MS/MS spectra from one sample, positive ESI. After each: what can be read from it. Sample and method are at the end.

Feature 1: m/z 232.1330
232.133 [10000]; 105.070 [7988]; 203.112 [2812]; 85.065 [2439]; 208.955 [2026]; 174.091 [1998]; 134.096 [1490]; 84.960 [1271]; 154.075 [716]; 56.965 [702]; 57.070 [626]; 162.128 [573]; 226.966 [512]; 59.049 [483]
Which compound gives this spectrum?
C14H18NO2+; most likely C14H17NO2 as [M+H]+. No structure assigned. Elutes at 4.2 min.
Assigned peaks: 232.133: precursor; 174.091: C11H12NO+; 162.128: C11H16N+; 134.096: C9H12N+; 105.070: C8H9+; 85.065: C5H9O+; 59.049: C3H7O+; 57.070: C4H9+

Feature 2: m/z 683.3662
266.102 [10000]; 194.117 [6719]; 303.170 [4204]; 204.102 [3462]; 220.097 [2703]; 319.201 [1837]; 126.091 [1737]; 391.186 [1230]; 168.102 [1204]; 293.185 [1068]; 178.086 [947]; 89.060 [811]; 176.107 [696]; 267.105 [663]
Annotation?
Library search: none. No confident formula. Small ions: 89.060 C4H9O2+. Elutes at 4.3 min.

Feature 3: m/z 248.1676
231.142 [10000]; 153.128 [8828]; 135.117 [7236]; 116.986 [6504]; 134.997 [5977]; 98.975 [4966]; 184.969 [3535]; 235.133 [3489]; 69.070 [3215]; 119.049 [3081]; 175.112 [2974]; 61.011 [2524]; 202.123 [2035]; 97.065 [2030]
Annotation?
Best ion formula, uncertain: C12H26NO2S+. Elutes at 4.5 min.
Assigned peaks: 231.142: C12H23O2S+; 153.128: C10H17O+; 135.117: C10H15+; 97.065: C6H9O+; 69.070: C5H9+; 61.011: C2H5S+

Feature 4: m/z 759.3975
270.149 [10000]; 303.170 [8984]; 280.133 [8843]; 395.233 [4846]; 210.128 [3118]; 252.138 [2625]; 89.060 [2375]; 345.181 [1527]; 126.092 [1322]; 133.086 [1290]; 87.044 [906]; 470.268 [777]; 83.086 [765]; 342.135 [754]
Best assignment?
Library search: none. No confident formula. Small ions: 126.092 C7H12NO+, 89.060 C4H9O2+, 87.044 C4H7O2+, 83.086 C6H11+. Elutes at 4.5 min.

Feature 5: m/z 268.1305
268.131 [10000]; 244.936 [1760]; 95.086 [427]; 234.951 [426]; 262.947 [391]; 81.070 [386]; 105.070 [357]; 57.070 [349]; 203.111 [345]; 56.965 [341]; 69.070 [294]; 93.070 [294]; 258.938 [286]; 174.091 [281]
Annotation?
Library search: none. No confident formula. Small ions: 105.070 C8H9+, 95.086 C7H11+, 93.070 C7H9+, 81.070 C6H9+, 69.070 C5H9+, 57.070 C4H9+. Elutes at 4.6 min.

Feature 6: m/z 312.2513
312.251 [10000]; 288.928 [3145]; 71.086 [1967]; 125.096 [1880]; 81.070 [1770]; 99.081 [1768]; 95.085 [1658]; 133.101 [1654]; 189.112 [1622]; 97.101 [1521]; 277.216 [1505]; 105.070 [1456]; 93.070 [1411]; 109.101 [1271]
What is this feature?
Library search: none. No confident formula. Small ions: 109.101 C8H13+, 105.070 C8H9+, 99.081 C6H11O+, 97.101 C7H13+, 95.085 C7H11+, 93.070 C7H9+, 81.070 C6H9+, 71.086 C5H11+. Elutes at 4.7 min.

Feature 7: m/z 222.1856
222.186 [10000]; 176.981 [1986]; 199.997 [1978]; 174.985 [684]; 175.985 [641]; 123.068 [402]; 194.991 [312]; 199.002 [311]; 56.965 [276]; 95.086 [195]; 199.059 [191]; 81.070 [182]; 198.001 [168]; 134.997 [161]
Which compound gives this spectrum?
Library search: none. No confident formula. Small ions: 95.086 C7H11+, 81.070 C6H9+. Elutes at 4.7 min.

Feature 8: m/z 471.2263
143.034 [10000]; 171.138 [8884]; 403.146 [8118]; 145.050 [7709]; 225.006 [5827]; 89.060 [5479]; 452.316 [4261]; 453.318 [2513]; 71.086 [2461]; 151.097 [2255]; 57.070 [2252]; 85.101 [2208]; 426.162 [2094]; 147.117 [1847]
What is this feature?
Best ion formula, uncertain: C20H39O10S+. Another ion of the same compound would help confirm this. Elutes at 5.3 min.
Assigned peaks: 225.006: C6H9O7S+; 171.138: C10H19O2+; 151.097: C6H15O4+; 147.117: C11H15+; 145.050: C6H9O4+; 143.034: C6H7O4+; 89.060: C4H9O2+; 85.101: C6H13+; 71.086: C5H11+; 57.070: C4H9+

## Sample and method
Species: Homo sapiens
Acquired on: Q Exactive
Study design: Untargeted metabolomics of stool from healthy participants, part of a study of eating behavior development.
Extract: ethanol-water (9:1)
Method: C18 RP-UHPLC, Q Exactive, positive mode
Clinical group: healthy
Material: stool
Project: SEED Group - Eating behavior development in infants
